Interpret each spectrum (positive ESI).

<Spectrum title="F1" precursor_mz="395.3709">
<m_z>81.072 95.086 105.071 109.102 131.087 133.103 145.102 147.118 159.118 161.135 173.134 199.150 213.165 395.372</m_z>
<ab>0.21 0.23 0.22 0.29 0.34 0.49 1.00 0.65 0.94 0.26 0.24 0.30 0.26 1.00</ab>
<assignment>"C6H9+" "C7H11+" "C8H9+" "C8H13+" "C10H11+" "C10H13+" "C11H13+" "C11H15+" "C12H15+" "C12H17+" "C13H17+" "C15H19+" "C16H21+" "C29H47+ precursor"</assignment>
</Spectrum>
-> C29H47+; most likely C29H50O2 as [M+H-2H2O]+. No structure assigned. Class: Steroids and steroid derivatives. It comes off at 9.2 min.

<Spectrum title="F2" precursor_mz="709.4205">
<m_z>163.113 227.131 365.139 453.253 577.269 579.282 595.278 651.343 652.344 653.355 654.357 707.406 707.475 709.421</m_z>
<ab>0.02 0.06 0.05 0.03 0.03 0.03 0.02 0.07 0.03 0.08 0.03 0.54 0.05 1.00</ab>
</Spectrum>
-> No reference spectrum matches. Formula: undetermined. Neutral losses: C4H8 to 653.355. It comes off at 9.3 min.

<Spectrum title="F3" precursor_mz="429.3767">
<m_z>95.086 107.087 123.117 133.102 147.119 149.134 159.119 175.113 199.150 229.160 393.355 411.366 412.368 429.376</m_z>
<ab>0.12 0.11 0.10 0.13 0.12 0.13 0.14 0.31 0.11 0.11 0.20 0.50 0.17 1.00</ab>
<assignment>"C7H11+" "C8H11+" "C9H15+" "C10H13+" "" "C11H17+" "C12H15+" "C12H15O+" "C15H19+" "C16H21O+" "C29H45+" "C29H47O+" "" "C29H49O2+ precursor"</assignment>
</Spectrum>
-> Tentatively CCC(CCC(C)C1CCC2C3C(=O)C=C4CC(O)CCC4(C)C3CCC12C)C(C)C or a related isomer (C29H48O2, [M+H]+). Class: Steroids and steroid derivatives. It comes off at 9.4 min.
Possible structures for C29H48O2 [M+H]+ (probability): CCC(CCC(C)C1CCC2C3C(=O)C=C4CC(O)CCC4(C)C3CCC12C)C(C)C: 0.35 | CCC(CCC(C)C1CCC2C3C(C=O)=C4CC(O)CCC4(C)C3CCC12C)C(C)C: 0.07 | Stigmastane-3,6-dione, CCC(CCC(C)C1CCC2C3CC(=O)C4CC(=O)CCC4(C)C3CCC12C)C(C)C: 0.05 | none of these: 0.53

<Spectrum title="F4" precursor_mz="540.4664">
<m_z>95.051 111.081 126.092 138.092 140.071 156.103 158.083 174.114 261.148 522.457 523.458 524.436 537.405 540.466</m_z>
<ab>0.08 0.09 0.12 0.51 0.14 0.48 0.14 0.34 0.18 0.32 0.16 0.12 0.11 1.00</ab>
<assignment>"" "C7H11O+" "C7H12NO+" "C8H12NO+" "C7H10NO2+" "C8H14NO2+" "C7H12NO3+" "C8H16NO3+" "C16H21O3+" "C32H60NO4+" "" "C31H58NO5+" "" "C32H62NO5+ precursor"</assignment>
</Spectrum>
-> A weak lead: Cer 32:2;O4, C32H61NO5, [M+H]+. This scan alone may not settle the call. It comes off at 9.4 min.

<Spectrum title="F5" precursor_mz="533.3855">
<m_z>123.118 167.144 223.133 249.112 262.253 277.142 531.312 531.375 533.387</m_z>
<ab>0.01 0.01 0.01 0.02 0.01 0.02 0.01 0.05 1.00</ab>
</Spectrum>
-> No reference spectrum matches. Candidate ion formulas, none certain: C32H53O6+ (score 0.67, explains 82%). If right, neutral C32H52O6, [M+H]+. Assuming C32H53O6+: assigned ions: 277.142 C16H21O4+, 249.112 C14H17O4+, 223.133 C13H19O3+, 167.144 C11H19O+, 123.118 C9H15+. It comes off at 9.4 min.

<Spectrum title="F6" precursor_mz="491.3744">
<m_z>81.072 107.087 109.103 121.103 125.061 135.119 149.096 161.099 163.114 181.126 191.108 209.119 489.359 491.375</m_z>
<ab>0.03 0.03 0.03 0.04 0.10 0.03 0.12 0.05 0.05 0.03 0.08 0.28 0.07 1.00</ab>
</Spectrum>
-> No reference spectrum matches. Formula: undetermined. Low-mass fragments fit 135.119 C10H15+, 121.103 C9H13+, 109.103 C8H13+, 107.087 C8H11+, 81.072 C6H9+. It comes off at 9.5 min.

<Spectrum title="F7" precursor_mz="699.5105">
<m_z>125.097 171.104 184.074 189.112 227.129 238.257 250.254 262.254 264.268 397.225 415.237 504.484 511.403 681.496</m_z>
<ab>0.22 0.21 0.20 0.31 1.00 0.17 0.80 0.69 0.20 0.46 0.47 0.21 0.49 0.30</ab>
<assignment>"C8H13O+" "C9H15O3+" "" "C9H17O4+" "C12H19O4+" "" "" "" "" "C21H33O7+" "C21H35O8+" "" "C30H55O6+" "C39H69O9+"</assignment>
</Spectrum>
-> C39H71O10+; most likely C39H70O10 as [M+H]+. No structure assigned. This scan alone may not settle the call. It comes off at 9.5 min.

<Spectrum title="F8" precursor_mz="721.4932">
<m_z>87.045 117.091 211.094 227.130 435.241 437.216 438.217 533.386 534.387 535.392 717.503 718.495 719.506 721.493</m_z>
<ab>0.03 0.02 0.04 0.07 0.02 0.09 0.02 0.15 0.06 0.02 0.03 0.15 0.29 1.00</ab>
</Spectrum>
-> Ion formula probably C39H70NaO10+. Another ion of the same compound would help confirm this. It comes off at 9.5 min.

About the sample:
Source: Homo sapiens
MS platform: maXis
Study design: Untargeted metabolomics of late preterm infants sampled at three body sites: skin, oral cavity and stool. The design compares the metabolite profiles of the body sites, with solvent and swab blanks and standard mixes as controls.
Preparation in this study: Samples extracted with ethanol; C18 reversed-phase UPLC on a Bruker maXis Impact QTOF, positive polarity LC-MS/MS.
Sample metadata: clinical group: healthy late preterm infant; material: feces; method: C18 RP-UPLC maXis Impact positive mode
Keywords: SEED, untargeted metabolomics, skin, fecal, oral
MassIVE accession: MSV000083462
